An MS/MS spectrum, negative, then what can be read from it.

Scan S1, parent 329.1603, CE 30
329.162 (924) C16H25O7- precursor; 143.072 (443) C7H11O3-; 59.014 (999) C2H3O2-; 57.035 (297) C3H5O-
Call: Ion formula C16H25O7-; adduct and structure open. This scan alone may not settle the call. Confidence 0.92. Elutes at 1.4 min.

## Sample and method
Source: Caenorhabditis elegans
Instrument: Thermo Orbitrap ID-X Tribrid
Sample: genotype: osm-8(dr170) ptr-23(dr180) double mutant; medium: NGM plates with OP50, 51 mM NaCl; material: whole worms (day 1 adults); time: day 1 adult; method: negative mode lipidomics, C18; chromatography: Reversed phase; Thermo Accucore Vanquish C18+ UHPLC (100 x 2.1mm, 1.5um)
Study: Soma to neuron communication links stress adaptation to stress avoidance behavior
